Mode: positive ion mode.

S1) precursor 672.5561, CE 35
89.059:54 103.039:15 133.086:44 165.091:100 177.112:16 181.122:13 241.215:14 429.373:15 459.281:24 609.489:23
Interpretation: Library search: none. Formula: undetermined. Small ions: 165.091 C10H13O2+, 103.039 C4H7O3+, 89.059 C4H9O2+. The spectrum may be mixed. Retention 5.9 min.

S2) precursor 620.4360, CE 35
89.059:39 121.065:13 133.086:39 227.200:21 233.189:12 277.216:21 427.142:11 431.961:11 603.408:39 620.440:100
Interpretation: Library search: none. Formula: undetermined. Precursor loses NH3 to 603.408. Small ions: 121.065 C8H9O+, 89.059 C4H9O2+. Retention 5.9 min.

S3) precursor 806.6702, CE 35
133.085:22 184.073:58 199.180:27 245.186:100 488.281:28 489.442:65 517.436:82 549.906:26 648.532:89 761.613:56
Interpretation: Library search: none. Formula: undetermined. Precursor loses C2H7N to 761.613. The spectrum may be mixed. Retention 5.9 min.

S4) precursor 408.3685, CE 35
65.989:27 71.085:31[C5H11+] 80.948:30 89.059:46 133.086:37 135.055:30 195.122:100[C8H19O5+] 196.125:60
Interpretation: Tentatively 2-[2-[2-(2-tetradecoxyethoxy)ethoxy]ethoxy]ethanol, CCCCCCCCCCCCCCOCCOCCOCCOCCO or a related isomer (C22H46O5, [M+NH4]+). A better scan would help confirm this. Retention 5.9 min.
Chance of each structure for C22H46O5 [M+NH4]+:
2-[2-[2-(2-tetradecoxyethoxy)ethoxy]ethoxy]ethanol, CCCCCCCCCCCCCCOCCOCCOCCOCCO: 0.59
other: 0.41

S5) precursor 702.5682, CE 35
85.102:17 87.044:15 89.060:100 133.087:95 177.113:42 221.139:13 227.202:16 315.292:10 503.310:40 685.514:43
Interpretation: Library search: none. Formula: undetermined. Small ions: 89.060 C4H9O2+, 87.044 C4H7O2+, 85.102 C6H13+. Retention 5.9 min.

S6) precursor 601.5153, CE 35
76.039:11 87.044:14[C4H7O2+] 89.059:100 89.062:18 102.067:11 133.086:73 177.112:28 263.867:10 326.268:50 416.255:16
Interpretation: Best ion formula, uncertain: C39H69O4+. Another ion of the same compound would help confirm this. The spectrum may be mixed. Retention 5.9 min.

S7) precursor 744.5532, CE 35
88.885:5 89.059:25 133.085:22 177.112:13 184.073:100[C5H15NO4P+] 189.110:7 228.949:7 313.311:7 469.149:7 727.557:10
Interpretation: Ion C41H79NO8P+, likely [M+H]+ of C41H78NO8P; structure open. Likely class: Glycerophospholipids. The spectrum may be mixed. Retention 6.0 min.

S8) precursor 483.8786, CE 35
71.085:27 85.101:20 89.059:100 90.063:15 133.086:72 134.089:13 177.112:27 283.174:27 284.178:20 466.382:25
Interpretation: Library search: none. Formula: undetermined. Small ions: 89.059 C4H9O2+, 85.101 C6H13+, 71.085 C5H11+. The spectrum may be mixed. Retention 6.0 min.

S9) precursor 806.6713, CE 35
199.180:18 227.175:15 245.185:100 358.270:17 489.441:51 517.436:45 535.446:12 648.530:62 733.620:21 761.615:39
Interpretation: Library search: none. Formula: undetermined. Retention 6.0 min.

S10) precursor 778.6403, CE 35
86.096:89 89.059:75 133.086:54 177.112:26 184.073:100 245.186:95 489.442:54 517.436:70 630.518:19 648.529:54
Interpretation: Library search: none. Formula: undetermined. Small ions: 89.059 C4H9O2+, 86.096 C5H12N+. The spectrum may be mixed. Retention 6.0 min.

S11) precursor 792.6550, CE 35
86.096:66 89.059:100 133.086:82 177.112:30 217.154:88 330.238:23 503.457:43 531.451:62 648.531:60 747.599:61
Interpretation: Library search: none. Formula: undetermined. Precursor loses C2H7N to 747.599. Small ions: 89.059 C4H9O2+, 86.096 C5H12N+. The spectrum may be mixed. Retention 6.0 min.

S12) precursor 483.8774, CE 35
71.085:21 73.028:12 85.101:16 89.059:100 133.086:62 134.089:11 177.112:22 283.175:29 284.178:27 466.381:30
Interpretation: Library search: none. Formula: undetermined. Small ions: 89.059 C4H9O2+, 85.101 C6H13+, 73.028 C3H5O2+, 71.085 C5H11+. The spectrum may be mixed. Retention 6.0 min.

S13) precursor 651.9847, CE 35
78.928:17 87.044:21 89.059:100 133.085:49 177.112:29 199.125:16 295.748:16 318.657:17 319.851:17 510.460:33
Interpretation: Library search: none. Formula: undetermined. Small ions: 89.059 C4H9O2+, 87.044 C4H7O2+. The spectrum may be mixed. Retention 6.0 min.

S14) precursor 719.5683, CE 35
86.097:9[C5H12N+] 125.000:9[C2H6O4P+] 140.935:4 152.021:4 184.074:100[C12H10NO+] 185.078:24 186.078:9 203.839:4 215.942:4 711.457:5
Interpretation: Ion C39H80N2O7P+, likely [M+H]+ of C39H79N2O7P; structure open. A better scan would help confirm this. Retention 6.0 min.

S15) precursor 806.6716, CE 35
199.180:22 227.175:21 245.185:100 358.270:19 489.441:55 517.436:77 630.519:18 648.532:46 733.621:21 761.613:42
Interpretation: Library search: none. Formula: undetermined. Precursor loses C2H7N to 761.613. Retention 6.0 min.

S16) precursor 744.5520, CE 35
89.059:32 133.085:29 184.073:100[C5H15NO4P+] 221.136:10 406.867:11 530.871:10 616.697:10 656.217:10 678.333:11 727.557:24
Interpretation: Best ion formula, uncertain: C41H79NO8P+. The spectrum may be mixed. Retention 6.0 min.

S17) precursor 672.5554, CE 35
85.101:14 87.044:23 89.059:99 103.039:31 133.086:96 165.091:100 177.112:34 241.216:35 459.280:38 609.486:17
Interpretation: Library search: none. Formula: undetermined. Small ions: 103.039 C4H7O3+, 89.059 C4H9O2+, 87.044 C4H7O2+, 85.101 C6H13+. The spectrum may be mixed. Retention 6.0 min.

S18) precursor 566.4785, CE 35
87.044:48[C4H7O2+] 181.049:44[C9H9O4+] 231.064:32 465.356:100[C28H49O5+]
Interpretation: Ion C34H64NO5+, likely [M+NH4]+ of C34H60O5; structure open. A better scan would help confirm this. Retention 6.0 min.

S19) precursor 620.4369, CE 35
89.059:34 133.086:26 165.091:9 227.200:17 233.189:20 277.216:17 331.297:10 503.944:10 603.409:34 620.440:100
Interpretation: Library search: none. Formula: undetermined. Precursor loses NH3 to 603.409. Small ions: 165.091 C10H13O2+, 89.059 C4H9O2+. Retention 6.0 min.

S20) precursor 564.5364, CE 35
87.044:4[C4H7O2+] 89.059:11 114.127:26[C7H16N+] 133.086:8 226.046:4 268.299:13[C18H38N+] 344.361:4 359.028:4 546.524:20[C36H68NO2+ (H2O lost)] 564.534:100[C36H70NO3+ precursor]
Interpretation: Ion formula C36H70NO3+; adduct and structure open. A better scan would help confirm this. Retention 6.0 min.

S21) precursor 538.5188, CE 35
89.059:21 256.263:57[C16H34NO+] 265.252:11[C18H33O+] 276.268:36[C19H34N+] 282.279:49[C18H36NO+] 283.263:9[C18H35O2+] 502.464:9 520.469:9 520.508:100[C34H66NO2+ (H2O lost)] 538.522:36[C34H68NO3+ precursor]
Interpretation: Ion C34H68NO3+, likely [M+H]+ of C34H67NO3; structure open. Likely class: Sphingolipids. The spectrum may be mixed. Retention 6.0 min.
Chance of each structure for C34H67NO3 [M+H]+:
N-palmitoyl-3-ketodihydrosphingosine, CCCCCCCCCCCCCCCC(=O)NC(CO)C(=O)CCCCCCCCCCCCCCC: 0.12
other: 0.88

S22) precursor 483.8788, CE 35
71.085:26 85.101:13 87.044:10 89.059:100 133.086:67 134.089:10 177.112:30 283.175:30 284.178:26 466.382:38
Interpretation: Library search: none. Formula: undetermined. Small ions: 89.059 C4H9O2+, 87.044 C4H7O2+, 85.101 C6H13+, 71.085 C5H11+. The spectrum may be mixed. Retention 6.1 min.

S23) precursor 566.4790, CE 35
89.059:43 184.969:34 220.838:31 237.112:61[C13H17O4+] 252.777:33 280.154:29[C15H22NO4+] 311.294:60[C20H39O2+] 313.892:31 465.357:100[C28H49O5+] 548.531:70
Interpretation: Best ion formula, uncertain: C34H64NO5+. A better scan would help confirm this. Retention 6.1 min.

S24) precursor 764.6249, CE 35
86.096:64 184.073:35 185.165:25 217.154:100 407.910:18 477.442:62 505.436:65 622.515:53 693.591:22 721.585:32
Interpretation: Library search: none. Formula: undetermined. Small ions: 86.096 C5H12N+. Retention 6.1 min.

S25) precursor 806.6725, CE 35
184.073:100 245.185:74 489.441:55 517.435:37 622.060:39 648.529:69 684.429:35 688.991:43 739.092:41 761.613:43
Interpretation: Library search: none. Formula: undetermined. Precursor loses C2H7N to 761.613. Retention 6.1 min.

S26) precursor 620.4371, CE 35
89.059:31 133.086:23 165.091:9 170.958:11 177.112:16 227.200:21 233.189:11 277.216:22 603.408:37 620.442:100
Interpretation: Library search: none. Formula: undetermined. Small ions: 165.091 C10H13O2+, 89.059 C4H9O2+. Retention 6.1 min.

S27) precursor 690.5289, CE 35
85.101:8[C6H13+] 87.044:10[C4H7O2+] 89.059:63 90.063:7 133.086:44 134.089:6 164.093:100 177.112:18 184.073:24[C9H12O4+•] 690.532:72[C41H72NO7+ precursor]
Interpretation: Best ion formula, uncertain: C41H72NO7+. Another ion of the same compound would help confirm this. The spectrum may be mixed. Retention 6.1 min.

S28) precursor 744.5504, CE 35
89.059:23 133.085:32 177.112:19 184.073:100[C5H15NO4P+] 236.020:10 377.081:10 616.309:11 654.256:10 727.487:12 727.556:30
Interpretation: Best ion formula, uncertain: C41H79NO8P+. A better scan would help confirm this. Retention 6.1 min.

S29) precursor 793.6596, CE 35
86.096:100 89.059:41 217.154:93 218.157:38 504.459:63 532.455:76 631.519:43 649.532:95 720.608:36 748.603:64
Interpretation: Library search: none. Formula: undetermined. Precursor loses C2H7N to 748.603. Small ions: 89.059 C4H9O2+, 86.096 C5H12N+. The spectrum may be mixed. Retention 6.1 min.

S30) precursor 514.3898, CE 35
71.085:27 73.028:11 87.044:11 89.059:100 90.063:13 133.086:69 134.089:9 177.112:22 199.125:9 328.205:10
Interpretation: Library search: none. Formula: undetermined. Small ions: 89.059 C4H9O2+, 87.044 C4H7O2+, 73.028 C3H5O2+, 71.085 C5H11+. The spectrum may be mixed. Retention 6.1 min.

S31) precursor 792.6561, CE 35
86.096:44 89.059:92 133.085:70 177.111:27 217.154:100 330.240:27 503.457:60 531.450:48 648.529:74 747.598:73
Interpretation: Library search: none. Formula: undetermined. Precursor loses C2H7N to 747.598. Small ions: 89.059 C4H9O2+, 86.096 C5H12N+. The spectrum may be mixed. Retention 6.1 min.

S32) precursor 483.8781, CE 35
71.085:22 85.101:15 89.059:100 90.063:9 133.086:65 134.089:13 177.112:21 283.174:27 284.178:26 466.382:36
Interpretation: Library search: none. Formula: undetermined. Small ions: 89.059 C4H9O2+, 85.101 C6H13+, 71.085 C5H11+. The spectrum may be mixed. Retention 6.1 min.

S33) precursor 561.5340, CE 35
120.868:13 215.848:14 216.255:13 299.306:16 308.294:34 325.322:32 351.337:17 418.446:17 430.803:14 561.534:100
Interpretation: Best ion formula, uncertain: C36H69N2O2+. A better scan would help confirm this. Retention 6.1 min.

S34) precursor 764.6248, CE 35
86.096:48[C5H12N+] 213.159:16[C11H21N2O2+] 217.154:100[C10H21N2O3+] 330.238:21[C16H32N3O4+] 503.457:61[C32H59N2O2+] 526.111:17 531.451:70[C33H59N2O3+] 648.529:37[C38H70N3O5+] 688.700:16 747.598:36[C43H79N4O6+ (NH3 lost)]
Interpretation: Best ion formula, uncertain: C43H82N5O6+. Retention 6.1 min.

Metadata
Sample origin: Homo sapiens
Instrument: Obitrap ID-X Tribrid
Clinical group: deceased body donor
Material: tibial bone
Method: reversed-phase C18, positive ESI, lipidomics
Time: 219 days post-mortem
Decomposition stage: Skeletonised
Project: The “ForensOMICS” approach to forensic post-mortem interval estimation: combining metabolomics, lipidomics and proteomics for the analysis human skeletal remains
